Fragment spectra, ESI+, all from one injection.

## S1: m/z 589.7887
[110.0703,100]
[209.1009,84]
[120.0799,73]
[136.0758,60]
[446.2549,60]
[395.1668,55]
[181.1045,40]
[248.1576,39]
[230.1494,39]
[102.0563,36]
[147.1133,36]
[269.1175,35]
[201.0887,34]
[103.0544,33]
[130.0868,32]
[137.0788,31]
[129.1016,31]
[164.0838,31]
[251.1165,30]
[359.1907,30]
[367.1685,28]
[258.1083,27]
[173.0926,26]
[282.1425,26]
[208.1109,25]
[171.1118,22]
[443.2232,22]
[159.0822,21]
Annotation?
Low-mass fragments fit 130.0868 C6H12NO2+, 103.0544 C8H7+. tR 327 s.

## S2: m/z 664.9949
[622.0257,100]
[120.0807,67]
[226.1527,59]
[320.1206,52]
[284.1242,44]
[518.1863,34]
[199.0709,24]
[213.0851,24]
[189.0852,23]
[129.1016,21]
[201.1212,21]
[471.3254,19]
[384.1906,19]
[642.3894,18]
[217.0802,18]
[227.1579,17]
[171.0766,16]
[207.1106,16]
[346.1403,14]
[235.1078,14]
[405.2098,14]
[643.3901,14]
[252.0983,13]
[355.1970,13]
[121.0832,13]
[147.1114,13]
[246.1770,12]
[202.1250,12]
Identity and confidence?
Low-mass fragments fit 147.1114 C6H15N2O2+. tR 250 s.

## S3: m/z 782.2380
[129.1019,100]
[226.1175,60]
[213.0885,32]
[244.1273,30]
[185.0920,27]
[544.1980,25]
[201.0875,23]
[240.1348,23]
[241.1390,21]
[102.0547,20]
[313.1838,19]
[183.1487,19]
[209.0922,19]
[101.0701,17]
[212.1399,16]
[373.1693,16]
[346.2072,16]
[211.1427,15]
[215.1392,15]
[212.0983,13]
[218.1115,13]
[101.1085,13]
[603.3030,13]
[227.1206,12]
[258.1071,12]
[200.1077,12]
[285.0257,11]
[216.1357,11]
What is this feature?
Low-mass fragments fit 102.0547 C4H8NO2+, 101.0701 C4H9N2O+. tR 220 s.

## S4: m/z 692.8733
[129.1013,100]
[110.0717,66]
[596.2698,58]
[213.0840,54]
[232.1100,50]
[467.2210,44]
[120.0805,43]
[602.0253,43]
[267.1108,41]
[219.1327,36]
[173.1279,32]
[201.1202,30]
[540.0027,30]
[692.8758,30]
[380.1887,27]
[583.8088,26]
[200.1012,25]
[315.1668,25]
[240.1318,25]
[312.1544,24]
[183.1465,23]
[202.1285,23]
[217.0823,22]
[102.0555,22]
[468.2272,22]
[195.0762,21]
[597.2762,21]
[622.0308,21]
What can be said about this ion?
Low-mass fragments fit 102.0555 C4H8NO2+. tR 349 s.

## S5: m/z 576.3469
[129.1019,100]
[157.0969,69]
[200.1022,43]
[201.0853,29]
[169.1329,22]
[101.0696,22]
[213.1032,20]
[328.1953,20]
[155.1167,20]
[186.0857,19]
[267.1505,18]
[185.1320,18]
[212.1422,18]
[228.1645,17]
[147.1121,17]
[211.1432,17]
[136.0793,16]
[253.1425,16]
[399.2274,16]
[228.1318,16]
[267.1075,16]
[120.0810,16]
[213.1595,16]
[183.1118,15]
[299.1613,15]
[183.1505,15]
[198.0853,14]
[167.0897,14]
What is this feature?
Low-mass fragments fit 101.0696 C4H9N2O+. tR 252 s.

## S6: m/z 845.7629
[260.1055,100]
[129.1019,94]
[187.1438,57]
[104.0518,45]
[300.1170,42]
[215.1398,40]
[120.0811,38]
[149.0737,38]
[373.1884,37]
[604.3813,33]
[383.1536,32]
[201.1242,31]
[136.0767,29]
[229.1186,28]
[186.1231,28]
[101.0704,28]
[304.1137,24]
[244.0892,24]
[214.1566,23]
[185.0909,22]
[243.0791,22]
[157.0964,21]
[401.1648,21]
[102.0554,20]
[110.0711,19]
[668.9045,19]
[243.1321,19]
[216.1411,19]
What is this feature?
Low-mass fragments fit 102.0554 C4H8NO2+, 101.0704 C4H9N2O+. tR 322 s.

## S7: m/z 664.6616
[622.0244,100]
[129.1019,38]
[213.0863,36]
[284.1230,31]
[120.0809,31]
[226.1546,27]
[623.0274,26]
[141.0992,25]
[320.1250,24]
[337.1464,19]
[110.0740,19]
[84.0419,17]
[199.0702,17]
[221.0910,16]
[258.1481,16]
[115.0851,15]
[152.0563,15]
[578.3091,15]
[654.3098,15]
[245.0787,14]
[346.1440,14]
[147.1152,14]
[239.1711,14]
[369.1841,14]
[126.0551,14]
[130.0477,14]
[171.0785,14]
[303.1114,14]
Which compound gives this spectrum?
Low-mass fragments fit 115.0851 C5H11N2O+. tR 252 s.

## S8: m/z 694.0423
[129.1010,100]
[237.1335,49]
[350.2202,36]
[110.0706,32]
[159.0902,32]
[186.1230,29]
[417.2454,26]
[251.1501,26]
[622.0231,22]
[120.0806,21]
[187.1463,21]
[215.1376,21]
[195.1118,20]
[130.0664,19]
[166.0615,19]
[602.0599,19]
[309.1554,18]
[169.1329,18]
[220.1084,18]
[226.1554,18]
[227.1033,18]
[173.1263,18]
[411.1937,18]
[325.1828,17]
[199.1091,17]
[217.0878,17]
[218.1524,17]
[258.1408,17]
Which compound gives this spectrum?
Unassigned. tR 273 s.

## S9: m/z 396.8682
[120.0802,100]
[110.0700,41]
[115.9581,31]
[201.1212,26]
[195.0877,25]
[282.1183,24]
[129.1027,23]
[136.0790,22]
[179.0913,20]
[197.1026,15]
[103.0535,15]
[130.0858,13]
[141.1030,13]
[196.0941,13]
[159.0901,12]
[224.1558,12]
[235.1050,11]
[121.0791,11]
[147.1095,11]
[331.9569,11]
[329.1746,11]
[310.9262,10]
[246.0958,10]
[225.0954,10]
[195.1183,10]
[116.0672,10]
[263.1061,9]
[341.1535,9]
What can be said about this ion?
Low-mass fragments fit 141.1030 C7H13N2O+. tR 186 s.

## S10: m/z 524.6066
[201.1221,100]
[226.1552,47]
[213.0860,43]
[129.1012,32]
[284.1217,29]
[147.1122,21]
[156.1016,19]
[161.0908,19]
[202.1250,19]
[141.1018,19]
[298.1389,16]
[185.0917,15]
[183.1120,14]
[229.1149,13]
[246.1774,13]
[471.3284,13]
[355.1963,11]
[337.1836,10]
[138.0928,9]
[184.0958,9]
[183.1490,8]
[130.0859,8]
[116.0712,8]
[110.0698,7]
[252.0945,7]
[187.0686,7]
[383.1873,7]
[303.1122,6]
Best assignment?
Low-mass fragments fit 161.0908 C6H13N2O3+, 116.0712 C5H10NO2+. tR 215 s.

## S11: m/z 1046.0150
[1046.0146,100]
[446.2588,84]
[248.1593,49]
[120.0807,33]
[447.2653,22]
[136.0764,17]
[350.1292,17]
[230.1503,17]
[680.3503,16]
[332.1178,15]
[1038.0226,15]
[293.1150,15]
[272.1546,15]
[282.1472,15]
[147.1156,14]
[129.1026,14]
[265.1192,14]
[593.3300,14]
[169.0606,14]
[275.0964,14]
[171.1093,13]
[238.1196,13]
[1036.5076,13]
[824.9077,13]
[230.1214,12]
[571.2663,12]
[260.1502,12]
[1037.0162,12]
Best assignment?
Low-mass fragments fit 136.0764 C8H10NO+. Possible markers: 136.0764 (tyrosine immonium). tR 341 s.

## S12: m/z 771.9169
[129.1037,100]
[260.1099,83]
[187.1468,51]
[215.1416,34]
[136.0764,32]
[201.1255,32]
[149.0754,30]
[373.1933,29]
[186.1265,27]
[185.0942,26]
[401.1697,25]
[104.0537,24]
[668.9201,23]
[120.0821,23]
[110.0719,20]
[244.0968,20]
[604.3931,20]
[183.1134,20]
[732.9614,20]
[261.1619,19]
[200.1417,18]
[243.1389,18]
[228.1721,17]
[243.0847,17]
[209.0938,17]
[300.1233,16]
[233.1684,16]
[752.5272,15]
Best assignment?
Low-mass fragments fit 136.0764 C8H10NO+. Possible markers: 136.0764 (tyrosine immonium). tR 316 s.

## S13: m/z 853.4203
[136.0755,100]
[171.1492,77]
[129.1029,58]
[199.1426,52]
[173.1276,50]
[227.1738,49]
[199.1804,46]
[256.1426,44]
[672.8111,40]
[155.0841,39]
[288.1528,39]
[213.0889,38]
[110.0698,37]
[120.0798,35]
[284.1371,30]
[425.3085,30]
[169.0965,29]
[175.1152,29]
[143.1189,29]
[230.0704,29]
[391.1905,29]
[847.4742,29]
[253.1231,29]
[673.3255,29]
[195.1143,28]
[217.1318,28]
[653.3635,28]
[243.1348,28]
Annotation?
Low-mass fragments fit 143.1189 C7H15N2O+. tR 351 s.

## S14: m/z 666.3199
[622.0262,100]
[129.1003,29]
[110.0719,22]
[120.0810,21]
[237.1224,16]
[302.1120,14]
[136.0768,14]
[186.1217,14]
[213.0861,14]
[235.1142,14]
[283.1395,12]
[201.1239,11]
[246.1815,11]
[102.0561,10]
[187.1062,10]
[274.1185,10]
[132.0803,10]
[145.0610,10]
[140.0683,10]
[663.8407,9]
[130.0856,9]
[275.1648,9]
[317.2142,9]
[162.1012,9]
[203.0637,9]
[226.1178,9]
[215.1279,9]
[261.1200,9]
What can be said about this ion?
Low-mass fragments fit 132.0803 C9H10N+. tR 264 s.

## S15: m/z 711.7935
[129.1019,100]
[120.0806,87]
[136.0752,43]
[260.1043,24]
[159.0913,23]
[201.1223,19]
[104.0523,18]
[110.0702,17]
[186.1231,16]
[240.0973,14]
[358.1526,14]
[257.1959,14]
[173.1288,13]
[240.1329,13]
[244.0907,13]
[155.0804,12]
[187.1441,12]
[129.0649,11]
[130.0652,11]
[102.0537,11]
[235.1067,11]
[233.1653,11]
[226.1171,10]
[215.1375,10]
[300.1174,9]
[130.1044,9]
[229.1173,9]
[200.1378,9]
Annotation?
Low-mass fragments fit 130.0652 C9H8N+, 102.0537 C4H8NO2+. tR 322 s.

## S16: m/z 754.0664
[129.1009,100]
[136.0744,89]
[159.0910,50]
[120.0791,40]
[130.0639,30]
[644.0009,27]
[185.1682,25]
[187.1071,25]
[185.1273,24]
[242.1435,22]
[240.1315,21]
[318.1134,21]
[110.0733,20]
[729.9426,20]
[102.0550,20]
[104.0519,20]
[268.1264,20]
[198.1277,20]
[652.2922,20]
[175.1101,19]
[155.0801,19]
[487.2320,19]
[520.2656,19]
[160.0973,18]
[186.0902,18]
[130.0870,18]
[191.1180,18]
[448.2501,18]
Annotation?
Low-mass fragments fit 130.0870 C6H12NO2+, 102.0550 C4H8NO2+. tR 335 s.

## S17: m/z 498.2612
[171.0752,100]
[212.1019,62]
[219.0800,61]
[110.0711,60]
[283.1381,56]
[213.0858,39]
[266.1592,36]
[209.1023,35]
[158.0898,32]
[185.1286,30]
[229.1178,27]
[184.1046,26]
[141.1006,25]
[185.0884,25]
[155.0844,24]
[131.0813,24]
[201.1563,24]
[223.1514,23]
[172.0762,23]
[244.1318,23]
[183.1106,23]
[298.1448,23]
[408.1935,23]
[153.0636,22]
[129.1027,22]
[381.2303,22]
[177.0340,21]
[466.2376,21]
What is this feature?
Losses from the precursor: CH4O to 466.2376. tR 271 s.

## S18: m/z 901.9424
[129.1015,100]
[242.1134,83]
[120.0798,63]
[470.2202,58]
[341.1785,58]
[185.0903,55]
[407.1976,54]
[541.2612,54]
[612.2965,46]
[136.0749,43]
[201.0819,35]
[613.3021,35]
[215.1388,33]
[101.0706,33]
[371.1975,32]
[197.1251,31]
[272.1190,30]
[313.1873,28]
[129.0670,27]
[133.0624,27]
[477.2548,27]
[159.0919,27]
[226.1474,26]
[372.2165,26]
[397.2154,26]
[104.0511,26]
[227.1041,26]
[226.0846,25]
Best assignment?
Low-mass fragments fit 101.0706 C4H9N2O+. tR 346 s.

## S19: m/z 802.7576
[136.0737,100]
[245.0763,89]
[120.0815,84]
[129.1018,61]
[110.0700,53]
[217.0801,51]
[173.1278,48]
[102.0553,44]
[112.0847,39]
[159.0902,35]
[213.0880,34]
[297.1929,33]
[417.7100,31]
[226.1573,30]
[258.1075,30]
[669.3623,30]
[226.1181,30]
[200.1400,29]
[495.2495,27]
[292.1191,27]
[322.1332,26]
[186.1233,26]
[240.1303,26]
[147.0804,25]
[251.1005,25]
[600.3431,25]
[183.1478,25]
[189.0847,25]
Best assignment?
Low-mass fragments fit 102.0553 C4H8NO2+. tR 351 s.

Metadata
Sample origin: Homo sapiens
Instrument: maXis
Study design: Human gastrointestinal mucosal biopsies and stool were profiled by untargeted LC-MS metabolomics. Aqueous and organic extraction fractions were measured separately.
Method: aqueous extract, maXis
Material: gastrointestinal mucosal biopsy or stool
Dataset: Human dataset
Keywords: Human, Gastrointestinal tract
